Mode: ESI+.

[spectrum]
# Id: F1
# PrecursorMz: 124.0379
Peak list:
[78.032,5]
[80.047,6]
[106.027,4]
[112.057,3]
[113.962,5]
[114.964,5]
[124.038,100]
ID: Ion C6H6NO2+, likely [M+H]+ of C6H5NO2; structure open. RT = 6.7 min

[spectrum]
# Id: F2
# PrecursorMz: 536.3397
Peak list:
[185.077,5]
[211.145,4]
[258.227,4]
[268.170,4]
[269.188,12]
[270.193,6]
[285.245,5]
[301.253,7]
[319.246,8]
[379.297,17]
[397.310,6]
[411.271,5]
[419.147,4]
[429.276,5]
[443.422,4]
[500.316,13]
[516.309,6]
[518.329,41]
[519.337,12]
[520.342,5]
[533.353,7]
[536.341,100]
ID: Ion formula probably C30H50NO5S+. RT = 6.5 min.
Fragment ions: 536.341: C30H50NO5S+ precursor; 518.329: C30H48NO4S+ (H2O lost); 500.316: C30H46NO3S+ (2 H2O lost); 429.276: C27H41O2S+; 411.271: C27H39OS+; 301.253: C18H37OS+; 269.188: C19H25O+

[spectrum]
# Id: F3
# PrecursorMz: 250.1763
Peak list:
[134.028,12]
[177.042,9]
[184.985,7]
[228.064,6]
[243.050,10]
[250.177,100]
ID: Ion formula probably C13H25NNaO2+. This ion alone may not settle the call. RT = 6.5 min

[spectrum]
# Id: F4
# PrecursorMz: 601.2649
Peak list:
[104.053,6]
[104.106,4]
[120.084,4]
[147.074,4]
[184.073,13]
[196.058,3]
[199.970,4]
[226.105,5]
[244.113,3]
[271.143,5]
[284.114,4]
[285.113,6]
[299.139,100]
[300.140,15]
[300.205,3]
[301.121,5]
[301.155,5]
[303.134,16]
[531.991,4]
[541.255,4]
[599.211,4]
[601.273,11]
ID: Ion C33H37N4O7+, likely [M+H]+ of C33H36N4O7; structure open. Class: Tetrapyrroles and derivatives. A better scan would help confirm this. RT = 6.7 min.
Fragment ions: 301.121: C21H17O2+; 271.143: C16H19N2O2+; 226.105: C11H16NO4+; 147.074: C5H11N2O3+

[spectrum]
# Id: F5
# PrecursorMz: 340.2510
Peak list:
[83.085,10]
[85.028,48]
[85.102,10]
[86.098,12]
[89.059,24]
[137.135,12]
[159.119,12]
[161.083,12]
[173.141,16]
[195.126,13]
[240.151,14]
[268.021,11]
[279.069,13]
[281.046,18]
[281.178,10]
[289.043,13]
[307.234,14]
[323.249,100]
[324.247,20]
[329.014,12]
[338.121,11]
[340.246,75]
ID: Neutral losses: C3H9N to 281.178. By mass alone: 89.059 C4H9O2+, 85.102 C6H13+, 85.028 C4H5O2+, 83.085 C6H11+. Often a marker: 89.059 (polyethylene glycol unit); isomers are possible. RT = 6.4 min

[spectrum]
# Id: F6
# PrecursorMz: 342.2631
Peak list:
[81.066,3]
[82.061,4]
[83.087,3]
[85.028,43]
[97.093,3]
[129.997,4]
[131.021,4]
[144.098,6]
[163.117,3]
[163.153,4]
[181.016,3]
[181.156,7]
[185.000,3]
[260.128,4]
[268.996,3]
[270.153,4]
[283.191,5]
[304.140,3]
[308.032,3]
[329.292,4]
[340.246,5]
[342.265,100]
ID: By mass alone: 163.153 C6H19N4O+, 85.028 C4H5O2+. Candidate ion formulas, none certain: C19H36NO4+ 0.30. RT = 6.7 min

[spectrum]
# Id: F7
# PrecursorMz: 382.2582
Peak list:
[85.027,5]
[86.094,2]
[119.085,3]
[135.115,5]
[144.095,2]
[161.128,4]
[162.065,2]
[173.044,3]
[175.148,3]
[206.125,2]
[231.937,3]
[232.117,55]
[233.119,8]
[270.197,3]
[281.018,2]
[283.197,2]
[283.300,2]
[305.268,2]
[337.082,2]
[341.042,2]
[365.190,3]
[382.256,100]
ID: Ion formula probably C21H36NO5+. A better scan would help confirm this. RT = 6.4 min.
Fragment ions: 382.256: C21H36NO5+ precursor; 232.117: C10H18NO5+; 175.148: C13H19+; 173.044: C7H9O5+; 135.115: C10H15+; 119.085: C9H11+; 85.027: C4H5O2+

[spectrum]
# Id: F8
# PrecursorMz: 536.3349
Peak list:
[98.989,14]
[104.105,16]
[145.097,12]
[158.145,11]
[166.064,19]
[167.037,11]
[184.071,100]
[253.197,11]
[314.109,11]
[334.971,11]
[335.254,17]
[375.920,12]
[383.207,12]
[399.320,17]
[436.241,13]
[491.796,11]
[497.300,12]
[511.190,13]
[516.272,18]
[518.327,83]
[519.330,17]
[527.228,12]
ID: Ion formula probably C26H51NO8P+. A better scan would help confirm this. RT = 6.7 min

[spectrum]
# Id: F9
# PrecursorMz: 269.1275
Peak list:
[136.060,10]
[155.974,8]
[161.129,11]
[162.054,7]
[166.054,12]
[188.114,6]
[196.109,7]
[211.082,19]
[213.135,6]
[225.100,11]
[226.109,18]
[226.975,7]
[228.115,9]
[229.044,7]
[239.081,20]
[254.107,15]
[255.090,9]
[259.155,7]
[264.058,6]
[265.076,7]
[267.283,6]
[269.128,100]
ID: Ion C16H17N2O2+, likely [M+H]+ of C16H16N2O2; structure open. RT = 6.5 min

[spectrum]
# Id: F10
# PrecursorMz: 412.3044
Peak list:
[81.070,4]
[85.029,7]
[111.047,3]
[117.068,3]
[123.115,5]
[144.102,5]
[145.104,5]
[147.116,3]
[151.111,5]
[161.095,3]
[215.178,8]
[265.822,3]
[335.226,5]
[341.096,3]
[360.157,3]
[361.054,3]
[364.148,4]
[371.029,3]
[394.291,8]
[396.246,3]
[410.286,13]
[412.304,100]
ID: Ion formula probably C23H42NO5+. RT = 6.5 min

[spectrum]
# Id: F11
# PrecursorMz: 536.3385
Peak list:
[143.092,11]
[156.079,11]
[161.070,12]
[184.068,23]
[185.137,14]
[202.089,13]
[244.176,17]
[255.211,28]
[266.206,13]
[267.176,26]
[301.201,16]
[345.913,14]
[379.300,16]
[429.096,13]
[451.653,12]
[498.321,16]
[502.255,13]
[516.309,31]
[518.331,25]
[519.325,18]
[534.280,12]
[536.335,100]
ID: Ion formula probably C26H51NO8P+. A better scan would help confirm this. RT = 6.6 min

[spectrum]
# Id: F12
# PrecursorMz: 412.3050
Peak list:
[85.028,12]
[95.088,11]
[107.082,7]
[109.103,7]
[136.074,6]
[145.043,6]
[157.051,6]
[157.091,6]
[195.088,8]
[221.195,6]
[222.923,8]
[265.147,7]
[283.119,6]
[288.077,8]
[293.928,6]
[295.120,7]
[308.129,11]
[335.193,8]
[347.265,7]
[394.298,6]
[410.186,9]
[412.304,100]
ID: Ion formula probably C23H42NO5+. RT = 6.6 min

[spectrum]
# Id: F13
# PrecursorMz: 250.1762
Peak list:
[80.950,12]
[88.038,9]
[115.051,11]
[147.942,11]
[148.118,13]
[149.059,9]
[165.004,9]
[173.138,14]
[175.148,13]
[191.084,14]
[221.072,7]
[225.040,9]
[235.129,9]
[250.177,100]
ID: The ion is C13H25NNaO2+. This ion alone may not settle the call. RT = 6.5 min

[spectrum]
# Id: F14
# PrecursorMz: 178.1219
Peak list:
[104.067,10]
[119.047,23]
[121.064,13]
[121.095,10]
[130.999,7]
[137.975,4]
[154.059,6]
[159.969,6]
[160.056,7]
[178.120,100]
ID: Ion formula probably C11H16NO+. RT = 6.5 min

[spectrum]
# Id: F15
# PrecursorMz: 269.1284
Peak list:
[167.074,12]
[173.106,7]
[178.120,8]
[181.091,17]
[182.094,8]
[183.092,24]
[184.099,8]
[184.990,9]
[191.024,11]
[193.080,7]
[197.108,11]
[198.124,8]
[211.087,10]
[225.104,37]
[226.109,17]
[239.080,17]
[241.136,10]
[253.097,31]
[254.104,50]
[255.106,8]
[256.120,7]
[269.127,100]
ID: Ion C16H17N2O2+, likely [M+H]+ of C16H16N2O2; structure open. RT = 6.4 min

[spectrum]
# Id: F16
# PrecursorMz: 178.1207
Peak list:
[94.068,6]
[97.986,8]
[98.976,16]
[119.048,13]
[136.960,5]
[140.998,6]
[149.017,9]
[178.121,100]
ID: The ion is C11H16NO+. A better scan would help confirm this. RT = 6.5 min

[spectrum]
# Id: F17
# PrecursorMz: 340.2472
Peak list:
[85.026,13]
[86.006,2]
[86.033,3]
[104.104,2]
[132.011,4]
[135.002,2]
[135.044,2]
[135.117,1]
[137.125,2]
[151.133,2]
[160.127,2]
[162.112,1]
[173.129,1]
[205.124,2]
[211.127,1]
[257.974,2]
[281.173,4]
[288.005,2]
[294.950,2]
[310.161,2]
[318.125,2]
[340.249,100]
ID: Ion formula probably C19H34NO4+. RT = 6.5 min

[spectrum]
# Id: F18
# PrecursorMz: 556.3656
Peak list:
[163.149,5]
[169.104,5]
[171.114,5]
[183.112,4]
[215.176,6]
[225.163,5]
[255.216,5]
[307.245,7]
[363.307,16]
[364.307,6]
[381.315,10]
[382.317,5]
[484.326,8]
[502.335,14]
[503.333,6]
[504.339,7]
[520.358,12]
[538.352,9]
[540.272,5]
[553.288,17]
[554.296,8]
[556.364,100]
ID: Ion C30H54NO6S+, likely [M+H]+ of C30H53NO6S; structure open. Class: Steroids and steroid derivatives. A better scan would help confirm this. RT = 6.4 min.
Fragment ions: 556.364: C30H54NO6S+ precursor; 538.352: C30H52NO5S+ (H2O lost); 520.358: C30H50NO6+ (H4S lost); 503.333: C27H51O6S+ (C3H3N lost); 502.335: C30H48NO3S+ (3 H2O lost); 225.163: C17H21+; 215.176: C16H23+; 169.104: C10H17S+

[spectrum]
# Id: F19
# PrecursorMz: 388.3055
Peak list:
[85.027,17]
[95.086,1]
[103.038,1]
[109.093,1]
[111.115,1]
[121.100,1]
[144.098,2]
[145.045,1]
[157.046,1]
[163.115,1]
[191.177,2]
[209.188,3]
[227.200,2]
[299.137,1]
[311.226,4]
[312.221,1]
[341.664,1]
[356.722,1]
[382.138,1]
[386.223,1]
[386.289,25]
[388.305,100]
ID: The ion is C21H42NO5+. RT = 6.7 min

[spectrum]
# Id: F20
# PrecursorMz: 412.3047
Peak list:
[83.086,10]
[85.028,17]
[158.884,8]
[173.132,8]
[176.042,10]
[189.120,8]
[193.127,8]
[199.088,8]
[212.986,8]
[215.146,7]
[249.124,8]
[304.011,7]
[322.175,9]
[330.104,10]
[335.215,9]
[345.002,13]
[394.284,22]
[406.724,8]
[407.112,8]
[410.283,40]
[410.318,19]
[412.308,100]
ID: By mass alone: 173.132 C13H17+, 85.028 C4H5O2+, 83.086 C6H11+. RT = 6.5 min

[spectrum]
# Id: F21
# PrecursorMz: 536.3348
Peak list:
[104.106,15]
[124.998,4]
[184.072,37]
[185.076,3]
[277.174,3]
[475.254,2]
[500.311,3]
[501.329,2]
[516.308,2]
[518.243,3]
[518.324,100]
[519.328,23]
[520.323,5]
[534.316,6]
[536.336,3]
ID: Ion C26H51NO8P+, likely [M+H]+ of C26H50NO8P; structure open. Class: Glycerophospholipids. RT = 6.6 min.
Fragment ions: 536.336: C26H51NO8P+ precursor; 518.324: C26H49NO7P+ (H2O lost); 184.072: C5H15NO4P+; 104.106: C5H14NO+

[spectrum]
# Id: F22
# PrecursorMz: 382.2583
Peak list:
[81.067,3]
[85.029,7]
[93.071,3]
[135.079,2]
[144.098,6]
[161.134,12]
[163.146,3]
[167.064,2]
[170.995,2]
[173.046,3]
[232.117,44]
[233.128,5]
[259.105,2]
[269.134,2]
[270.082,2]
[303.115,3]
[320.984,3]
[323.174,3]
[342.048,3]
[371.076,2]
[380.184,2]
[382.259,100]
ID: Ion formula probably C21H36NO5+. A better scan would help confirm this. RT = 6.4 min.
Fragment ions: 382.259: C21H36NO5+ precursor; 269.134: C14H21O5+; 232.117: C10H18NO5+; 163.146: C12H19+; 135.079: C9H11O+; 93.071: C7H9+; 85.029: C4H5O2+

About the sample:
Species: Mus musculus
Mass spectrometer: maXis
Study: CalTech murine model autism study
Repository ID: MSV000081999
